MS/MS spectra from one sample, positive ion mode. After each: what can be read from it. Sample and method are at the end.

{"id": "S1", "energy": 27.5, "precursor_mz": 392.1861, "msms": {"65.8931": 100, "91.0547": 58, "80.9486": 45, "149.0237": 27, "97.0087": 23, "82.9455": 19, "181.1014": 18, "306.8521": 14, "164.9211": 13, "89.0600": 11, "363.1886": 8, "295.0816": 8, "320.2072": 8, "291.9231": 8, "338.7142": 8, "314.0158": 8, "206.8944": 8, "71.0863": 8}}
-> By mass alone: 91.0547 C7H7+, 89.0600 C4H9O2+. No confident formula. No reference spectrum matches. RT 88 s.

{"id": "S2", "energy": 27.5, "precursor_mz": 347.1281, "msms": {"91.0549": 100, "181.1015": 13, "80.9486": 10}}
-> Tentatively Dibenzyl phthalate, O=C(OCc1ccccc1)c1ccccc1C(=O)OCc1ccccc1 (C22H18O4, [M+H]+). RT 91 s.
Annotated peaks: 91.0549: C7H7+; 181.1015: C14H13+
Candidates for C22H18O4 [M+H]+, with the chance of each: Dibenzyl phthalate, O=C(OCc1ccccc1)c1ccccc1C(=O)OCc1ccccc1 (0.56); other (0.44)

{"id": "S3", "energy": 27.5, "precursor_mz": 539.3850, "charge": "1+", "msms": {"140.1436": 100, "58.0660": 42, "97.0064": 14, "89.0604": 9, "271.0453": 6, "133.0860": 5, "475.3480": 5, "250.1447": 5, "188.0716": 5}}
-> By mass alone: 140.1436 C9H18N+, 133.0860 C6H13O3+, 89.0604 C4H9O2+. No confident formula. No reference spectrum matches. RT 68 s.

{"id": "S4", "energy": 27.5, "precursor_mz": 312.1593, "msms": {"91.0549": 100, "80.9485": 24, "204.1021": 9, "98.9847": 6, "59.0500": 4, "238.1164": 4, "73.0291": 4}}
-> By mass alone: 91.0549 C7H7+. Ranked ion formulas (unconfirmed): C19H22NO3+ (score 0.29, explains 28%). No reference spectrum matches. The spectrum may be mixed. RT 69 s.

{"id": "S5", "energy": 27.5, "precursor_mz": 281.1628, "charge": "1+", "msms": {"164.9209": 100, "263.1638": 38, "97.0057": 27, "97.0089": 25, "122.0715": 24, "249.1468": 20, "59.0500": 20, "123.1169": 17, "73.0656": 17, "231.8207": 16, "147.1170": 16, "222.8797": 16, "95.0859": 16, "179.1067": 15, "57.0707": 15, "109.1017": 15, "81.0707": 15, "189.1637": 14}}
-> By mass alone: 147.1170 C11H15+, 123.1169 C9H15+, 122.0715 C6H8N3+, 109.1017 C8H13+, 95.0859 C7H11+. No confident formula. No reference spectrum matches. The spectrum may be mixed. RT 59 s.

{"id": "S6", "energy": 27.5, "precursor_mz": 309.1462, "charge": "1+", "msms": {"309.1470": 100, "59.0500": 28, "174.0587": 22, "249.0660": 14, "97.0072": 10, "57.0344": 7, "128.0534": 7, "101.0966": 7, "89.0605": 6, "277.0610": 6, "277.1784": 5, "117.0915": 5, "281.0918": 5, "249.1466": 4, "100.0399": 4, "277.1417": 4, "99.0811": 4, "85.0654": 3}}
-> By mass alone: 117.0915 C6H13O2+, 101.0966 C6H13O+, 100.0399 C4H6NO2+, 99.0811 C6H11O+, 85.0654 C5H9O+. No confident formula. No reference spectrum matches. The spectrum may be mixed. RT 60 s.

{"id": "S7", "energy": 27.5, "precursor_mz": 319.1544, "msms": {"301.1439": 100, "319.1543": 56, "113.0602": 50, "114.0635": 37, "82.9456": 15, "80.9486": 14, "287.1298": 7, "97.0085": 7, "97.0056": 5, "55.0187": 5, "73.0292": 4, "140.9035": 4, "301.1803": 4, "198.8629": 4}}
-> Ion formula probably C18H23O5+. The spectrum may be mixed. RT 62 s.
Annotated peaks: 55.0187: C3H3O+; 73.0292: C3H5O2+; 113.0602: C6H9O2+; 301.1439: C18H21O4+ (loss of H2O); 319.1543: C18H23O5+ (precursor)
Candidates for C18H22O5 [M+H]+, with the chance of each: Zearalenone, CC1CCCC(=O)CCCC=Cc2cc(O)cc(O)c2C(=O)O1 (0.13); other (0.87)

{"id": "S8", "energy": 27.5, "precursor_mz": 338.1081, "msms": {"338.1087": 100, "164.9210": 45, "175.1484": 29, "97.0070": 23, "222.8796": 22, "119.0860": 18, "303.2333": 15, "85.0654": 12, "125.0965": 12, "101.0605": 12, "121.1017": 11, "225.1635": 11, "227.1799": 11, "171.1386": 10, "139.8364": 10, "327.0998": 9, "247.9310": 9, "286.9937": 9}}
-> By mass alone: 125.0965 C8H13O+, 121.1017 C9H13+, 119.0860 C9H11+, 85.0654 C5H9O+. No confident formula. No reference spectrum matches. The spectrum may be mixed. RT 71 s.

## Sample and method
Organism: Homo sapiens
Acquired on: Thermo Q Exactive Orbitrap
Time: day 12
Strain: TERT-hWA
Method: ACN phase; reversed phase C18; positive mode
Extract: ACN phase
Material: Adipocyte spheroids
Treatment: adipogenic differentiation cocktail
Study: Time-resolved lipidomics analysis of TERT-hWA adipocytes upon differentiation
